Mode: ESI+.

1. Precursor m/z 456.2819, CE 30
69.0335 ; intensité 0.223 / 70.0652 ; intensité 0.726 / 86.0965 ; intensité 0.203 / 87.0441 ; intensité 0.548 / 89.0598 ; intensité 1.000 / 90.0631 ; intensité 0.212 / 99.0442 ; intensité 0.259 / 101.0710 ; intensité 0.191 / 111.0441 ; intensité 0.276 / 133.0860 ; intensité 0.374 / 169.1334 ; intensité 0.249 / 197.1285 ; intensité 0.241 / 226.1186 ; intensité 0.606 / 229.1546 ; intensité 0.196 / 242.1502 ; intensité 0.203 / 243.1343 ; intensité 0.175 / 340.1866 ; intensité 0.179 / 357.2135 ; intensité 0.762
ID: Ion formula probably C21H38N5O6+. RT 208 s.
Annotated peaks: m/z 69.0335 C4H5O+; m/z 70.0652 C4H8N+; m/z 86.0965 C5H12N+; m/z 87.0441 C4H7O2+; m/z 99.0442 C5H7O2+; m/z 101.0710 C4H9N2O+; m/z 111.0441 C6H7O2+; m/z 169.1334 C9H17N2O+; m/z 197.1285 C10H17N2O2+; m/z 226.1186 C10H16N3O3+; m/z 229.1546 C11H21N2O3+; m/z 242.1502 C11H20N3O3+; m/z 243.1343 C11H19N2O4+; m/z 340.1866 C16H26N3O5+; m/z 357.2135 C16H29N4O5+ (C5H9NO lost)

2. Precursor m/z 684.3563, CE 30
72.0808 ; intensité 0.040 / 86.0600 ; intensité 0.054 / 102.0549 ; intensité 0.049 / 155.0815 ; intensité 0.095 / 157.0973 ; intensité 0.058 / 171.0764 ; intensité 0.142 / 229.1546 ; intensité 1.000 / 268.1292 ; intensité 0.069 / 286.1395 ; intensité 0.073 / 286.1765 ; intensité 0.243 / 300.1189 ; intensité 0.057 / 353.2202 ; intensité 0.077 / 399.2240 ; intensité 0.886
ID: Small ions: 171.0764 C7H11N2O3+, 157.0973 C7H13N2O2+, 155.0815 C7H11N2O2+, 86.0600 C4H8NO+. Ranked ion formulas (unconfirmed): C30H50N7O11+ (score 0.17, explains 97%). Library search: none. RT 204 s.

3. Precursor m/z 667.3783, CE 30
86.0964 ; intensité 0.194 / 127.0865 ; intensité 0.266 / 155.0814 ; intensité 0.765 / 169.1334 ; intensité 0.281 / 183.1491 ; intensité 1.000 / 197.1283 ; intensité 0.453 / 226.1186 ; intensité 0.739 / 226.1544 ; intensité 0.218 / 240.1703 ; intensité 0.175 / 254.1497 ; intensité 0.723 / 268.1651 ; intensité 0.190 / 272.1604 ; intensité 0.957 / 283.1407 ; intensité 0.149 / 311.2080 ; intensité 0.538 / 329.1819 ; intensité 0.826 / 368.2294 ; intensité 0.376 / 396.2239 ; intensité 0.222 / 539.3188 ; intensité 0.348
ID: Ion C30H51N8O9+, likely [M+H]+ of C30H50N8O9; structure open. Class: Polypeptides. RT 205 s.
Annotated peaks: m/z 86.0964 C5H12N+; m/z 127.0865 C6H11N2O+; m/z 155.0814 C7H11N2O2+; m/z 169.1334 C9H17N2O+; m/z 183.1491 C10H19N2O+; m/z 197.1283 C10H17N2O2+; m/z 226.1186 C10H16N3O3+; m/z 226.1544 C11H20N3O2+; m/z 240.1703 C12H22N3O2+; m/z 254.1497 C12H20N3O3+; m/z 268.1651 C13H22N3O3+; m/z 272.1604 C12H22N3O4+; m/z 311.2080 C15H27N4O3+; m/z 329.1819 C14H25N4O5+; m/z 368.2294 C17H30N5O4+; m/z 396.2239 C18H30N5O5+; m/z 539.3188 C25H43N6O7+

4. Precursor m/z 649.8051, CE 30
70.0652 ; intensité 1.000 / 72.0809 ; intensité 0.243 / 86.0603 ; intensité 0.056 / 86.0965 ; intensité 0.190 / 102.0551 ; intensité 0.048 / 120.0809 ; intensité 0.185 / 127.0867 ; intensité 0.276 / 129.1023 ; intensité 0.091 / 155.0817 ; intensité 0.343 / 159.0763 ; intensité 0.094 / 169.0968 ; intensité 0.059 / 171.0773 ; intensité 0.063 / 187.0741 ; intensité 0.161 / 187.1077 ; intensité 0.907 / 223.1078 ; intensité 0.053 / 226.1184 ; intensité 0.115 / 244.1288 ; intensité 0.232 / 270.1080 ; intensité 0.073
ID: Small ions: 169.0968 C8H13N2O2+, 159.0763 C6H11N2O3+, 155.0817 C7H11N2O2+, 129.1023 C6H13N2O+, 127.0867 C6H11N2O+, 120.0809 C8H10N+, 86.0965 C5H12N+, 86.0603 C4H8NO+, 72.0809 C4H10N+, 70.0652 C4H8N+. No confident formula. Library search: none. RT 208 s.

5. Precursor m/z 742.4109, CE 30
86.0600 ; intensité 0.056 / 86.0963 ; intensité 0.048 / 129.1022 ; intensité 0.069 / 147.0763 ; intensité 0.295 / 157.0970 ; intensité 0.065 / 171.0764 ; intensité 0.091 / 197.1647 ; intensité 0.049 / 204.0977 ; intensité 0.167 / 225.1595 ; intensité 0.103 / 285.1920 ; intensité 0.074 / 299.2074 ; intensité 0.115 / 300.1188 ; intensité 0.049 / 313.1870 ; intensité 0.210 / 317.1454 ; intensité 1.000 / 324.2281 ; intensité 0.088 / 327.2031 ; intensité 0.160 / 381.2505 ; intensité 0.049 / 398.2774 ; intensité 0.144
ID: Ion formula probably C32H56N9O11+. RT 202 s.
Annotated peaks: m/z 86.0600 C4H8NO+; m/z 86.0963 C5H12N+; m/z 129.1022 C6H13N2O+; m/z 147.0763 C5H11N2O3+; m/z 157.0970 C7H13N2O2+; m/z 171.0764 C7H11N2O3+; m/z 197.1647 C11H21N2O+; m/z 204.0977 C7H14N3O4+; m/z 225.1595 C12H21N2O2+; m/z 285.1920 C13H25N4O3+; m/z 299.2074 C14H27N4O3+; m/z 300.1188 C12H18N3O6+; m/z 313.1870 C14H25N4O4+; m/z 317.1454 C12H21N4O6+; m/z 324.2281 C17H30N3O3+; m/z 398.2774 C20H32N9+

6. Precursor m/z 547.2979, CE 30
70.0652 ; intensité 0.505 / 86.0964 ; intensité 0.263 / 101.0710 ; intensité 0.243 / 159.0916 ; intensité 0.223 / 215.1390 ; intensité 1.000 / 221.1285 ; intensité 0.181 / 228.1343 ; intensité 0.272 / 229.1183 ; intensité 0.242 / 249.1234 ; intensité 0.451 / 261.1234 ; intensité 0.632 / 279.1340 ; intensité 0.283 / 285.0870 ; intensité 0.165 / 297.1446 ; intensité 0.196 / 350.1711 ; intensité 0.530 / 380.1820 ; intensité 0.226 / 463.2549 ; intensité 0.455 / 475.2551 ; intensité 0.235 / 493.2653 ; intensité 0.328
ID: Precursor loses 3 H2O to 493.2653. Small ions: 159.0916 C10H11N2+, 101.0710 C4H9N2O+, 86.0964 C5H12N+, 70.0652 C4H8N+. No confident formula. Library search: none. RT 204 s.

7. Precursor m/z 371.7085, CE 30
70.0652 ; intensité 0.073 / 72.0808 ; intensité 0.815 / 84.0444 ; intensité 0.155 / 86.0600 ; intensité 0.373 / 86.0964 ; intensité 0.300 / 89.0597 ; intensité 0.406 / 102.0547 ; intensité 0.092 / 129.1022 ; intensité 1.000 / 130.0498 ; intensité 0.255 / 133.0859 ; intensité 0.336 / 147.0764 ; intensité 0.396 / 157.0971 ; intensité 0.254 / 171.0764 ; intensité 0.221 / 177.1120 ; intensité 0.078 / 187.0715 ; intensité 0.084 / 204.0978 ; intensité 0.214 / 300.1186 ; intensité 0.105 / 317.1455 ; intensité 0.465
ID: Reads as multiply charged ion. This ion alone may not settle the call. The spectrum may be mixed. RT 202 s.

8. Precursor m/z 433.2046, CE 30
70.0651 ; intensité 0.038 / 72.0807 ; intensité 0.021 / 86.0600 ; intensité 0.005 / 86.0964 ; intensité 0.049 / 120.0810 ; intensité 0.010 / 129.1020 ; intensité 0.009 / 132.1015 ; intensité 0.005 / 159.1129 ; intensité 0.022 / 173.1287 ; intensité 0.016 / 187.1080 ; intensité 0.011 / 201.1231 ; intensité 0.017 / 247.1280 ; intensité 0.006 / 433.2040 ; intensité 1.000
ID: Small ions: 173.1287 C8H17N2O2+, 159.1129 C7H15N2O2+, 132.1015 C6H14NO2+, 129.1020 C6H13N2O+, 120.0810 C8H10N+, 86.0964 C5H12N+, 86.0600 C4H8NO+, 72.0807 C4H10N+, 70.0651 C4H8N+. No confident formula. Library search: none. RT 203 s.

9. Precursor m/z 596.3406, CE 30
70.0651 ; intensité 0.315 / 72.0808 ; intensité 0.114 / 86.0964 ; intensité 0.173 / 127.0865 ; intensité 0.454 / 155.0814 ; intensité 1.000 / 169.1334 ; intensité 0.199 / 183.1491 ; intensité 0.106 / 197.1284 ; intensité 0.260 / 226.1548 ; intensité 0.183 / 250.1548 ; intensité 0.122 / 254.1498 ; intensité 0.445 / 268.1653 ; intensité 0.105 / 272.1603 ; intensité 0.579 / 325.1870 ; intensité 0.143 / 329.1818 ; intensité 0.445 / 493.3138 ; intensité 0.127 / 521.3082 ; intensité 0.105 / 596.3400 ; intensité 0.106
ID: Ion C27H46N7O8+, likely [M+H]+ of C27H45N7O8; structure open. RT 204 s.
Annotated peaks: m/z 70.0651 C4H8N+; m/z 72.0808 C4H10N+; m/z 86.0964 C5H12N+; m/z 127.0865 C6H11N2O+; m/z 155.0814 C7H11N2O2+; m/z 169.1334 C9H17N2O+; m/z 183.1491 C10H19N2O+; m/z 197.1284 C10H17N2O2+; m/z 226.1548 C11H20N3O2+; m/z 250.1548 C13H20N3O2+; m/z 254.1498 C12H20N3O3+; m/z 268.1653 C13H22N3O3+; m/z 272.1603 C12H22N3O4+; m/z 325.1870 C15H25N4O4+; m/z 329.1818 C14H25N4O5+; m/z 493.3138 C24H41N6O5+; m/z 521.3082 C25H41N6O6+ (C2H5NO2 lost); m/z 596.3400 C27H46N7O8+ precursor

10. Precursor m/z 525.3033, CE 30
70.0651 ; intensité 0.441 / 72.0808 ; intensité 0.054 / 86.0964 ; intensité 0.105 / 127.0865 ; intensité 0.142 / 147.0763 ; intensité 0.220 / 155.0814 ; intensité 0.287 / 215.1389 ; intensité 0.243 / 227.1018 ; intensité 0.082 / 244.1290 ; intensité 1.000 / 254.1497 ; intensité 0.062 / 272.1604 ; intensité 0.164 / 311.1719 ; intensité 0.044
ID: Ion formula probably C24H41N6O7+. This ion alone may not settle the call. The spectrum may be mixed. RT 202 s.
Annotated peaks: m/z 70.0651 C4H8N+; m/z 72.0808 C4H10N+; m/z 86.0964 C5H12N+; m/z 127.0865 C6H11N2O+; m/z 147.0763 C5H11N2O3+; m/z 155.0814 C7H11N2O2+; m/z 215.1389 C10H19N2O3+; m/z 227.1018 C10H15N2O4+; m/z 244.1290 C10H18N3O4+; m/z 254.1497 C12H20N3O3+; m/z 272.1604 C12H22N3O4+; m/z 311.1719 C14H23N4O4+

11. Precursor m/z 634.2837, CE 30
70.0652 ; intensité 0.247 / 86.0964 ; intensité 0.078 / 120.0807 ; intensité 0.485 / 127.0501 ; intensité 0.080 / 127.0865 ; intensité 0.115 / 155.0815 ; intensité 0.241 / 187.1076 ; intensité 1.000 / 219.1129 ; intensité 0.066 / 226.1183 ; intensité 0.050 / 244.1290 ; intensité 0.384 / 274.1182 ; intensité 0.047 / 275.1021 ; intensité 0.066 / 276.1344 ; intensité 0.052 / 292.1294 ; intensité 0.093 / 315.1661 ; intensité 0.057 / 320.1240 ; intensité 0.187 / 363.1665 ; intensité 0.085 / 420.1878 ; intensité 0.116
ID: Small ions: 155.0815 C7H11N2O2+, 127.0865 C6H11N2O+, 127.0501 C5H7N2O2+, 120.0807 C8H10N+, 86.0964 C5H12N+, 70.0652 C4H8N+. No confident formula. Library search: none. RT 202 s.

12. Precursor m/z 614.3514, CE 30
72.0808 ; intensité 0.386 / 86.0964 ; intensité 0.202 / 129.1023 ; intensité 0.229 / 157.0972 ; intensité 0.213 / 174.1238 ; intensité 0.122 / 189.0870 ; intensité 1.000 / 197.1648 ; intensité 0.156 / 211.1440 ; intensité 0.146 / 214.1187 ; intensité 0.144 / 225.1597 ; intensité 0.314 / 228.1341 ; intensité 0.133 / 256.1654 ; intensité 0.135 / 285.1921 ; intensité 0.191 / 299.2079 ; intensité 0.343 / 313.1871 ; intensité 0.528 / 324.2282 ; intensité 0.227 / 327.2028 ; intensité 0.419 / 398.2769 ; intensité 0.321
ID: Ion C27H48N7O9+, likely [M+H]+ of C27H47N7O9; structure open. RT 205 s.
Annotated peaks: m/z 72.0808 C4H10N+; m/z 86.0964 C5H12N+; m/z 129.1023 C6H13N2O+; m/z 157.0972 C7H13N2O2+; m/z 174.1238 C7H16N3O2+; m/z 189.0870 C7H13N2O4+; m/z 197.1648 C11H21N2O+; m/z 211.1440 C11H19N2O2+; m/z 214.1187 C9H16N3O3+; m/z 225.1597 C12H21N2O2+; m/z 228.1341 C10H18N3O3+; m/z 256.1654 C12H22N3O3+; m/z 285.1921 C13H25N4O3+; m/z 299.2079 C14H27N4O3+; m/z 313.1871 C14H25N4O4+; m/z 324.2282 C17H30N3O3+; m/z 327.2028 C15H27N4O4+; m/z 398.2769 C19H36N5O4+

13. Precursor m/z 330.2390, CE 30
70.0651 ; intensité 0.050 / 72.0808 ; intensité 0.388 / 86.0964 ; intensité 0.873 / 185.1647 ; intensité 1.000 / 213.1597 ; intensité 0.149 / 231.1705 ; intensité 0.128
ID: Ion C16H32N3O4+, likely [M+H]+ of C16H31N3O4; structure open. Class: Polypeptides. RT 206 s.
Candidates for C16H31N3O4 [M+H]+, with the chance of each: Leu-Val-Val, CC(C)CC(N)C(=O)NC(C(=O)NC(C(=O)O)C(C)C)C(C)C 0.11; Ile-Val-Val, CCC(C)C(N)C(=O)NC(C(=O)NC(C(=O)O)C(C)C)C(C)C 0.05; Val-Ile-Val, CCC(C)C(NC(=O)C(N)C(C)C)C(=O)NC(C(=O)O)C(C)C 0.05; Val-Leu-Val, CC(C)CC(NC(=O)C(N)C(C)C)C(=O)NC(C(=O)O)C(C)C 0.03; other 0.76
Annotated peaks: m/z 70.0651 C4H8N+; m/z 72.0808 C4H10N+; m/z 86.0964 C5H12N+; m/z 185.1647 C10H21N2O+; m/z 213.1597 C11H21N2O2+; m/z 231.1705 C11H23N2O3+ (C5H9NO lost)

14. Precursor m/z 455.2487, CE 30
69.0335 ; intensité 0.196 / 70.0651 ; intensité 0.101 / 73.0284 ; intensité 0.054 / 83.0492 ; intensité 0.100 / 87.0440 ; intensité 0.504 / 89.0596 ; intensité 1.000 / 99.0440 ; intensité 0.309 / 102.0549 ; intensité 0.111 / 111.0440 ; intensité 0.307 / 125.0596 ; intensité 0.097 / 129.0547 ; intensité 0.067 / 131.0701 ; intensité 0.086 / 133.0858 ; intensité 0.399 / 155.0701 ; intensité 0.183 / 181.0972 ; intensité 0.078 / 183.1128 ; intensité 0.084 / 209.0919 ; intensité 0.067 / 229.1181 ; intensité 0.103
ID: Small ions: 155.0701 C8H11O3+, 133.0858 C6H13O3+, 131.0701 C6H11O3+, 129.0547 C6H9O3+, 125.0596 C7H9O2+, 111.0440 C6H7O2+, 102.0549 C4H8NO2+, 99.0440 C5H7O2+, 89.0596 C4H9O2+, 87.0440 C4H7O2+, 83.0492 C5H7O+, 73.0284 C3H5O2+, 70.0651 C4H8N+, 69.0335 C4H5O+. No confident formula. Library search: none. RT 206 s.

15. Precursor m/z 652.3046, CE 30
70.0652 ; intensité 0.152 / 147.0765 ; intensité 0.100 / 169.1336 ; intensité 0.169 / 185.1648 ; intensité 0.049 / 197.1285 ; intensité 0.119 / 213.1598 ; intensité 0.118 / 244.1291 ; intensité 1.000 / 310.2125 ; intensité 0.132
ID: Small ions: 169.1336 C9H17N2O+, 147.0765 C5H11N2O3+, 70.0652 C4H8N+. Ranked ion formulas (unconfirmed): C35H46N3O7S+ (score 0.14, explains 100%). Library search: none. The spectrum may be mixed. RT 208 s.

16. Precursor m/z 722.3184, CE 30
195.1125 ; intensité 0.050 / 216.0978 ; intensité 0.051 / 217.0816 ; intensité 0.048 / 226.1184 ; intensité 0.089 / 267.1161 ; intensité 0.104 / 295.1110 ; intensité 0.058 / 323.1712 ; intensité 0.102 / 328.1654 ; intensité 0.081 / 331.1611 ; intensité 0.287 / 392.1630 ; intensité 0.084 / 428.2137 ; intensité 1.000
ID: Ion formula probably C32H48N7O10S+. RT 204 s.
Candidates for C32H47N7O10S [M+H]+, with the chance of each: CS(=O)CCC(N)C(=O)NC(Cc1ccccc1)C(=O)N1CCCC1C(=O)N1CCCC1C(=O)NC(CCC(N)=O)C(=O)NC(CO)C(=O)O (in silico) 0.10; other 0.90
Annotated peaks: m/z 195.1125 C10H15N2O2+; m/z 216.0978 C8H14N3O4+; m/z 217.0816 C8H13N2O5+; m/z 226.1184 C10H16N3O3+; m/z 323.1712 C15H23N4O4+; m/z 331.1611 C13H23N4O6+; m/z 428.2137 C18H30N5O7+

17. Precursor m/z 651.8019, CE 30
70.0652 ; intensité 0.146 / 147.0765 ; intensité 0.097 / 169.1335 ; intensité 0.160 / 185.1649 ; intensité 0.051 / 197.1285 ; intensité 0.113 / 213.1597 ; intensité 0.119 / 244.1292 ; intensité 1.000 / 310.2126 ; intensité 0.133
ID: Small ions: 169.1335 C9H17N2O+, 147.0765 C5H11N2O3+, 70.0652 C4H8N+. No confident formula. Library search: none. The spectrum may be mixed. RT 207 s.

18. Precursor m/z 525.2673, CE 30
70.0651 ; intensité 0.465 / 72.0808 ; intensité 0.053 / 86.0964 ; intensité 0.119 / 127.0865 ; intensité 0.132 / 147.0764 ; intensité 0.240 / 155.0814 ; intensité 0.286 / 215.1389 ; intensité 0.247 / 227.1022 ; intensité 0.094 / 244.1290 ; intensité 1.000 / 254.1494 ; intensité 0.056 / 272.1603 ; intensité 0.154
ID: Ion C23H37N6O8+, likely [M+H]+ of C23H36N6O8; structure open. RT 202 s.
Annotated peaks: m/z 70.0651 C4H8N+; m/z 72.0808 C4H10N+; m/z 86.0964 C5H12N+; m/z 127.0865 C6H11N2O+; m/z 147.0764 C5H11N2O3+; m/z 155.0814 C7H11N2O2+; m/z 215.1389 C10H19N2O3+; m/z 227.1022 C10H15N2O4+; m/z 244.1290 C10H18N3O4+; m/z 254.1494 C12H20N3O3+; m/z 272.1603 C12H22N3O4+

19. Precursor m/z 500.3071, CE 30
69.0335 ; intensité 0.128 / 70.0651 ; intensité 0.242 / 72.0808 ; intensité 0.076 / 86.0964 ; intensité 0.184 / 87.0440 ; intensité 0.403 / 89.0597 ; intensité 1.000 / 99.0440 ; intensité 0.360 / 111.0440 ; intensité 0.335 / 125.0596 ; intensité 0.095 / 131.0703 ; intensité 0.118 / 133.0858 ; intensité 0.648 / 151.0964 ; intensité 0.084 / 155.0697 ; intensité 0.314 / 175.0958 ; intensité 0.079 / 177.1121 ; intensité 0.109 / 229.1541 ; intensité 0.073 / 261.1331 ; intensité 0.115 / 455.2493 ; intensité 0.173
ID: Ion formula probably C22H46NO11+. RT 206 s.
Annotated peaks: m/z 69.0335 C4H5O+; m/z 87.0440 C4H7O2+; m/z 89.0597 C4H9O2+; m/z 99.0440 C5H7O2+; m/z 111.0440 C6H7O2+; m/z 125.0596 C7H9O2+; m/z 131.0703 C6H11O3+; m/z 133.0858 C6H13O3+; m/z 151.0964 C6H15O4+; m/z 155.0697 C8H11O3+; m/z 175.0958 C8H15O4+; m/z 177.1121 C8H17O4+; m/z 261.1331 C12H21O6+; m/z 455.2493 C20H39O11+ (C2H7N lost)

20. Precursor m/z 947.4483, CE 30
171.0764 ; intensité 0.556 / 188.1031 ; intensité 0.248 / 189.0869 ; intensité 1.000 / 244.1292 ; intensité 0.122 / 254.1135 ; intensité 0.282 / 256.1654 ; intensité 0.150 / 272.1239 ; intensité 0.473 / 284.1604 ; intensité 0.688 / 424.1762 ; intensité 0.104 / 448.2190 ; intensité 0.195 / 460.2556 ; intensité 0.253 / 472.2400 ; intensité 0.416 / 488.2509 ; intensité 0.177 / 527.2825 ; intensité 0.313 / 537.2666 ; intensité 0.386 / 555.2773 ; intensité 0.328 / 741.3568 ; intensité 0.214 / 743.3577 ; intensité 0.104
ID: [M+H]+ of C42H62N10O15; a weak lead is CC(C)CC(NC(=O)CNC(=O)C1CC(O)CN1C(=O)C(NC(=O)CNC(=O)C1CC(O)CN1C(=O)C(Cc1ccccc1)NC(=O)CN)C(C)O)C(=O)N1CC(O)CC1C(=O)NCC(=O)O or something close to it. RT 202 s.
Candidates for C42H62N10O15 [M+H]+, with the chance of each: CC(C)CC(NC(=O)CNC(=O)C1CC(O)CN1C(=O)C(NC(=O)CNC(=O)C1CC(O)CN1C(=O)C(Cc1ccccc1)NC(=O)CN)C(C)O)C(=O)N1CC(O)CC1C(=O)NCC(=O)O 0.53; other 0.47
Annotated peaks: m/z 171.0764 C7H11N2O3+; m/z 188.1031 C7H14N3O3+; m/z 189.0869 C7H13N2O4+; m/z 244.1292 C10H18N3O4+; m/z 254.1135 C11H16N3O4+; m/z 256.1654 C12H22N3O3+; m/z 272.1239 C11H18N3O5+; m/z 284.1604 C13H22N3O4+

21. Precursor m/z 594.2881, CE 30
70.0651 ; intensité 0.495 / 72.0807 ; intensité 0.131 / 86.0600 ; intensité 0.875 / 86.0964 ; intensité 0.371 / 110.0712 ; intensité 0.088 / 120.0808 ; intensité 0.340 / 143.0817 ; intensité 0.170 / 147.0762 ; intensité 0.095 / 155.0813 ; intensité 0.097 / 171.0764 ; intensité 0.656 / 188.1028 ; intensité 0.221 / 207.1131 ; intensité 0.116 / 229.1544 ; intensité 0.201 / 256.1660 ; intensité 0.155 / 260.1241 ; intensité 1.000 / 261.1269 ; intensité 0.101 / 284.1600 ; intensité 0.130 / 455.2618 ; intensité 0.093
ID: Small ions: 171.0764 C7H11N2O3+, 155.0813 C7H11N2O2+, 147.0762 C5H11N2O3+, 143.0817 C6H11N2O2+, 120.0808 C8H10N+, 110.0712 C5H8N3+, 86.0964 C5H12N+, 86.0600 C4H8NO+, 72.0807 C4H10N+, 70.0651 C4H8N+. No confident formula. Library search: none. RT 206 s.

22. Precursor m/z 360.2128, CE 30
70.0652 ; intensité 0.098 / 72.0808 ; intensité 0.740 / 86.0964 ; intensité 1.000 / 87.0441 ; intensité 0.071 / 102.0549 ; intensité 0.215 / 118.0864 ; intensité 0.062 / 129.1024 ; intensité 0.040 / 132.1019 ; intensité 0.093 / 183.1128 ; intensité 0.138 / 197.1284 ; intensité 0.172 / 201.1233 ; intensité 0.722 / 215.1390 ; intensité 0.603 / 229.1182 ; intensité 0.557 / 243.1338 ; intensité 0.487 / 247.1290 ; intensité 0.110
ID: Ion C16H30N3O6+, likely [M+H]+ of C16H29N3O6; structure open. RT 204 s.
Candidates for C16H29N3O6 [M+H]+, with the chance of each: Val-Glu-Ile, CCC(C)C(NC(=O)C(CCC(=O)O)NC(=O)C(N)C(C)C)C(=O)O 0.07; Glu-Val-Ile, CCC(C)C(NC(=O)C(NC(=O)C(N)CCC(=O)O)C(C)C)C(=O)O 0.03; other 0.90
Annotated peaks: m/z 70.0652 C4H8N+; m/z 72.0808 C4H10N+; m/z 86.0964 C5H12N+; m/z 87.0441 C4H7O2+; m/z 102.0549 C4H8NO2+; m/z 118.0864 C5H12NO2+; m/z 129.1024 C6H13N2O+; m/z 132.1019 C6H14NO2+; m/z 183.1128 C9H15N2O2+; m/z 197.1284 C10H17N2O2+; m/z 201.1233 C9H17N2O3+; m/z 215.1390 C10H19N2O3+; m/z 229.1182 C10H17N2O4+; m/z 243.1338 C11H19N2O4+; m/z 247.1290 C10H19N2O5+

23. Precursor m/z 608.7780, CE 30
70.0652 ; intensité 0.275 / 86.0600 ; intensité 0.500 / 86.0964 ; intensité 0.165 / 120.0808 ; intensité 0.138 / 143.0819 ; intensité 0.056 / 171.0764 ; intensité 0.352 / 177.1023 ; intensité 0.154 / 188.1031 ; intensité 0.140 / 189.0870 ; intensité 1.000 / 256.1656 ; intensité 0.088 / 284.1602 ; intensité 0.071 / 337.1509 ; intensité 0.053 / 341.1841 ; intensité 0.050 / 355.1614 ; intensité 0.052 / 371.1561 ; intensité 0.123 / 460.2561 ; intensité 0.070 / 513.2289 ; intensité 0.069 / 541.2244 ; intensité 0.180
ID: Reads as multiply charged ion. This ion alone may not settle the call. RT 207 s.

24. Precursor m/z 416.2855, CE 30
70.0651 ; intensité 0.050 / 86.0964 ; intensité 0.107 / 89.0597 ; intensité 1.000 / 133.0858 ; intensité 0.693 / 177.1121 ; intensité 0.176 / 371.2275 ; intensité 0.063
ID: Ion C18H42NO9+, likely [M+NH4]+ of C18H38O9; structure open. Class: Organooxygen compounds. RT 205 s.
Candidates for C18H38O9 [M+NH4]+, with the chance of each: 3,6,9,12,15,18,21,24-octaoxahexacosan-1-ol, CCOCCOCCOCCOCCOCCOCCOCCOCCO 0.41; other 0.59
Annotated peaks: m/z 89.0597 C4H9O2+; m/z 133.0858 C6H13O3+; m/z 177.1121 C8H17O4+; m/z 371.2275 C16H35O9+ (C2H7N lost)

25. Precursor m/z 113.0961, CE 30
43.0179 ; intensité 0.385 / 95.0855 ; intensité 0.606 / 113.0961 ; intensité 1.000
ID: Tentatively 2-methylcyclohexanone, CC1CCCCC1=O (C7H12O, [M+H]+). Class: Organooxygen compounds. RT 207 s.
Candidates for C7H12O [M+H]+, with the chance of each: 2-methylcyclohexanone, CC1CCCCC1=O 0.55; 5-Methyl-5-hexen-2-one, C=C(C)CCC(C)=O 0.12; 5-Hepten-2-one, CC=CCCC(C)=O 0.08; other 0.25
Annotated peaks: m/z 43.0179 C2H3O+ (C5H10 lost); m/z 95.0855 C7H11+ (H2O lost); m/z 113.0961 C7H13O+ precursor

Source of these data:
Sample origin: Lacticaseibacillus casei
Instrument: Thermo Orbitrap Exploris 120
Sample: time: 2 hours; material: bacterial cells; genotype: evolved strain; treatment: hydrogen peroxide oxidative stress; medium: MRS; method: positive ion mode, reversed phase; dose: 1.5 mM
Project: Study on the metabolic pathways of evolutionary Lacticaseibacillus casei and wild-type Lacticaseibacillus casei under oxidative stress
